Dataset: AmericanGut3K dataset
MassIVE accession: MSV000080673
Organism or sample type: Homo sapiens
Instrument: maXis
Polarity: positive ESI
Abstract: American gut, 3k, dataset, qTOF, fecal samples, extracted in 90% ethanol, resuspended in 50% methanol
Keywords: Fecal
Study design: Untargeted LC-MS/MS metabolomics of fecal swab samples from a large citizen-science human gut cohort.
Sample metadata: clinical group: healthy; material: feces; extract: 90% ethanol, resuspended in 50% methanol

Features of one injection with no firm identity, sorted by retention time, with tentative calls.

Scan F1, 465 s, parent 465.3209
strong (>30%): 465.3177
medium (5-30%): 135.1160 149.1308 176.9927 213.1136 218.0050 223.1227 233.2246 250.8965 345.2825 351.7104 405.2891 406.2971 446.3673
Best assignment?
Ion formula probably C25H46NaO6+. This scan alone may not settle the call.

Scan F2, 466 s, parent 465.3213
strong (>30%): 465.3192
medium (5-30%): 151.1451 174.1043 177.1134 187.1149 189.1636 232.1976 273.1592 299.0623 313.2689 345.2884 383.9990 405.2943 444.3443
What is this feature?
Ion formula probably C25H46NaO6+. This scan alone may not settle the call.

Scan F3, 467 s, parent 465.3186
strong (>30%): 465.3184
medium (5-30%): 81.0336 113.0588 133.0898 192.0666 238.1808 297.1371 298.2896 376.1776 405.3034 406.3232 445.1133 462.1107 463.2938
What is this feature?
Ion formula probably C27H45O6+. This scan alone may not settle the call.

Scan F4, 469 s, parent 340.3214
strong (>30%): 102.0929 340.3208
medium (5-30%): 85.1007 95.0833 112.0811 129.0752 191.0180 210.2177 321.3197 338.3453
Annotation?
Ion formula probably C21H42NO2+.

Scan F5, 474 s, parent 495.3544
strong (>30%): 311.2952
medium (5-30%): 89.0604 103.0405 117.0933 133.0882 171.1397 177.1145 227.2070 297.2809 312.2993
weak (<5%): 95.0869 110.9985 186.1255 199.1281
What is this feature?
Ion formula probably C24H52N2O6P+. This scan alone may not settle the call. Confidence 0.77.
Peaks: 311.2952: C20H39O2+ (C4H13N2O4P lost)

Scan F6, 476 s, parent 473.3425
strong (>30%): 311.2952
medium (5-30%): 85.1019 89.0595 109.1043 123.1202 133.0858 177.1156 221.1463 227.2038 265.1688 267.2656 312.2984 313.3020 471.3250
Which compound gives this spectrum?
By mass alone: 89.0595 C4H9O2+, 85.1019 C6H13+. Commonly read as 89.0595 (polyethylene glycol unit), though other structures fit.

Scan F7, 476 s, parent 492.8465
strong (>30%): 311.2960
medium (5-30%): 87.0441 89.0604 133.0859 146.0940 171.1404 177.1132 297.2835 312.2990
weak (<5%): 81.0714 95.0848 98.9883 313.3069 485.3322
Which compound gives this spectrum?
By mass alone: 89.0604 C4H9O2+, 87.0441 C4H7O2+. Commonly read as 89.0604 (polyethylene glycol unit), though other structures fit.

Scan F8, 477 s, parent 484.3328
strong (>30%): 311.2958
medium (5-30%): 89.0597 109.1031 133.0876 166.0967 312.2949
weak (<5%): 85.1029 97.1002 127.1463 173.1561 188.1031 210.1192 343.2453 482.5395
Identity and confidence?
By mass alone: 166.0967 C8H12N3O+, 89.0597 C4H9O2+.

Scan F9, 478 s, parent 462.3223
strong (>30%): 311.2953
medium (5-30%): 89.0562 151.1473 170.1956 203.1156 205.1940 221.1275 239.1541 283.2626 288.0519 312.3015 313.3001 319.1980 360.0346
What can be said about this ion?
Ion formula probably C27H44NO5+. Confidence 0.60.
Peaks: 151.1473: C11H19+; 205.1940: C15H25+; 283.2626: C18H35O2+ (C9H9NO3 lost); 311.2953: C20H39O2+ (C7H5NO3 lost)
Candidates for C27H40O5 [M+NH4]+, with the chance of each: 0.14 CC1COC2(OC3CC4C5CCC6CC(O)CCC6(C)C5CC(=O)C4(C)C3C2C)C(=O)C1; 0.04 CC1CCC2(OC1)OC1CC3C4CCC5CC(O)CCC5(C)C4C(=O)C(=O)C3(C)C1C2C; 0.03 Nummularogenin, CC1CCC2(OC1)OC1CC3C4CCC5CC(O)C(=O)CC5(C)C4CC(=O)C3(C)C1C2C; 0.79 none of these

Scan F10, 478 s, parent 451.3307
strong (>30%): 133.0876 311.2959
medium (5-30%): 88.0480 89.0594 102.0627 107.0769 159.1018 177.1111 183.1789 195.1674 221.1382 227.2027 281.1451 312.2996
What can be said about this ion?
By mass alone: 159.1018 C8H15O3+, 89.0594 C4H9O2+. Commonly read as 89.0594 (polyethylene glycol unit), though other structures fit.

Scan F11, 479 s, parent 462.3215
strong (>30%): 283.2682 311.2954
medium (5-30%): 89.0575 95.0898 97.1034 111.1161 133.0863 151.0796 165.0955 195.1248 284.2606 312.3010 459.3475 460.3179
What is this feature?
C27H44NO5+; most likely C27H40O5 as [M+NH4]+. No structure assigned. Confidence 0.72.
Peaks: 111.1161: C8H15+; 195.1248: C11H17NO2+•; 311.2954: C20H39O2+ (C7H5NO3 lost)
Candidates for C27H40O5 [M+NH4]+, with the chance of each: 0.15 CC1COC2(OC3CC4C5CCC6CC(O)CCC6(C)C5CC(=O)C4(C)C3C2C)C(=O)C1; 0.12 CC1CCC2(OC1)OC1CC3C4CCC5CC(O)CCC5(C)C4C(=O)C(=O)C3(C)C1C2C; 0.07 Nummularogenin, CC1CCC2(OC1)OC1CC3C4CCC5CC(O)C(=O)CC5(C)C4CC(=O)C3(C)C1C2C; 0.05 CC1COC2(OC3CC4C5CC(=O)C6CC(O)CCC6(C)C5CCC4(C)C3C2C)C(=O)C1; 0.61 none of these

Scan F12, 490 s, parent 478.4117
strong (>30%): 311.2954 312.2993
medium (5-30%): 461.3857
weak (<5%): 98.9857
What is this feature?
Composition C26H56NO6+; not identified further. Some main peaks are unassigned, so the spectrum may be mixed.

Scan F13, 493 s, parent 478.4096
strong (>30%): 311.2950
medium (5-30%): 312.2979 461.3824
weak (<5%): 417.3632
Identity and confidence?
Composition C26H56NO6+; not identified further. Some main peaks are unassigned, so the spectrum may be mixed.

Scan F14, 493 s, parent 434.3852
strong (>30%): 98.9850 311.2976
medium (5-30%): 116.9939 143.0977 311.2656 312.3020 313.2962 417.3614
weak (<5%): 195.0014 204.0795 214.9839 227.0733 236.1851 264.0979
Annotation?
C24H52NO5+; most likely C24H48O5 as [M+NH4]+. No structure assigned. Some main peaks are unassigned, so the spectrum may be mixed.

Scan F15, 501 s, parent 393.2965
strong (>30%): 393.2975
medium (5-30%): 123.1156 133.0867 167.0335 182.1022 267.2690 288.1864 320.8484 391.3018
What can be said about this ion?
Ion formula probably C22H42NaO4+. This scan alone may not settle the call.

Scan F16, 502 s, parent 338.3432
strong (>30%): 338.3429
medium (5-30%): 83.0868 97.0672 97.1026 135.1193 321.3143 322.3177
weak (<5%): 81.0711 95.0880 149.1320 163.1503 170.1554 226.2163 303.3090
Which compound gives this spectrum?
Composition C22H44NO+; not identified further. This scan alone may not settle the call.

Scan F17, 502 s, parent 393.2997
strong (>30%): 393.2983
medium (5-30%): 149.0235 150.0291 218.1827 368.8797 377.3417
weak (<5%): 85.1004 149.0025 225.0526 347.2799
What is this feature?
Ion formula probably C24H41O4+.

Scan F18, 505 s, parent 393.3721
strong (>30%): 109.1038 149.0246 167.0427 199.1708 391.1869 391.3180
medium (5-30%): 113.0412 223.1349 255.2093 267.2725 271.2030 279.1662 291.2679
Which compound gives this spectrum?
Ion formula probably C26H49O2+. This scan alone may not settle the call.

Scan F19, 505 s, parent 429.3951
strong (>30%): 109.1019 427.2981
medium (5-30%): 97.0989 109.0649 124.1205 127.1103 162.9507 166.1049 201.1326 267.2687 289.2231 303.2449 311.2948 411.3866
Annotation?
Ion formula probably C26H53O4+. Confidence 0.63.
Peaks: 109.0649: C7H9O+; 109.1019: C8H13+; 267.2687: C18H35O+ (C8H18O3 lost); 311.2948: C20H39O2+ (C6H14O2 lost)

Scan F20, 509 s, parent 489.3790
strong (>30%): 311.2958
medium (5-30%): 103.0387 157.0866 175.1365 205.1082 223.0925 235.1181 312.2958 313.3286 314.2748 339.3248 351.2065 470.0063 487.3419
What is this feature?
Ion formula probably C27H53O7+. Confidence 0.64.
Peaks: 103.0387: C4H7O3+; 235.1181: C10H19O6+; 311.2958: C20H39O2+ (C7H14O5 lost); 339.3248: C22H43O2+ (C5H10O5 lost)
Candidates for C27H52O7 [M+H]+, with the chance of each: 0.10 CCCCCCCCCCCCCCCCCC(=O)OCCOCCOCCOCC(=O)OC; 0.05 CCCCCCCCCCCCCCCCCC(=O)OCCOCCOCCOCCC(=O)O; 0.85 none of these

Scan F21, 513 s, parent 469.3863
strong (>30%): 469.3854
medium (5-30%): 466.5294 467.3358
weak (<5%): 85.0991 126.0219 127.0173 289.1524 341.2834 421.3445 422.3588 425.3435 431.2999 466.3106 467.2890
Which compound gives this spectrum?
Ion formula probably C26H54NaO5+. This ion alone may not settle the call.

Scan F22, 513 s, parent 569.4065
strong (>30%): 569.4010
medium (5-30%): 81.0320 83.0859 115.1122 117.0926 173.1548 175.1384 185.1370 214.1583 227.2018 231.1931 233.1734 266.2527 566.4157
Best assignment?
By mass alone: 115.1122 C7H15O+, 83.0859 C6H11+.

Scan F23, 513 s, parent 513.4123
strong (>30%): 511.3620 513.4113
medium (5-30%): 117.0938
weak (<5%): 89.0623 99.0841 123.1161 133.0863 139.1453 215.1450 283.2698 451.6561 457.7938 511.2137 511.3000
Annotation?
Ion formula probably C28H58NaO6+. This ion alone may not settle the call.

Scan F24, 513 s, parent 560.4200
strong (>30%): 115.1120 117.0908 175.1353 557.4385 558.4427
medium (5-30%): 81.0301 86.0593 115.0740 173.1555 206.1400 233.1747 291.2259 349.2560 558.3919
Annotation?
By mass alone: 115.1120 C7H15O+, 86.0593 C4H8NO+.

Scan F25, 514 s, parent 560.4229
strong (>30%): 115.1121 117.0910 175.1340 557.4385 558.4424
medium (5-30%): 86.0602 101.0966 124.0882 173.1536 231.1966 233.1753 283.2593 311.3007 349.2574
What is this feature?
By mass alone: 173.1536 C10H21O2+, 117.0910 C6H13O2+, 115.1121 C7H15O+, 101.0966 C6H13O+, 86.0602 C4H8NO+.

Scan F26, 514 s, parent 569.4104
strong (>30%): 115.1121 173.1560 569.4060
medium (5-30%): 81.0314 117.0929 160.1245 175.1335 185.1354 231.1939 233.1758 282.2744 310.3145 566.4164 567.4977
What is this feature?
By mass alone: 115.1121 C7H15O+.

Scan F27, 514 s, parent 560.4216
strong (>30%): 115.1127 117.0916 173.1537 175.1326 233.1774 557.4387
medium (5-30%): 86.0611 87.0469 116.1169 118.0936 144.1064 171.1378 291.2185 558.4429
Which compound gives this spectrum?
By mass alone: 173.1537 C10H21O2+, 117.0916 C6H13O2+.

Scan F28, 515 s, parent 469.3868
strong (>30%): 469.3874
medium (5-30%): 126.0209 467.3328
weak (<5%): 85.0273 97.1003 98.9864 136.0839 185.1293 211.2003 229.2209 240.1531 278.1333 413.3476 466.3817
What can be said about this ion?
Ion formula probably C26H54NaO5+. This ion alone may not settle the call.

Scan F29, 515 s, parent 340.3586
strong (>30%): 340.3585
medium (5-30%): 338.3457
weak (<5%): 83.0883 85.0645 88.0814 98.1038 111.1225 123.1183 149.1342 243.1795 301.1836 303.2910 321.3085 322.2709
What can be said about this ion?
Composition C22H46NO+; not identified further. This scan alone may not settle the call.
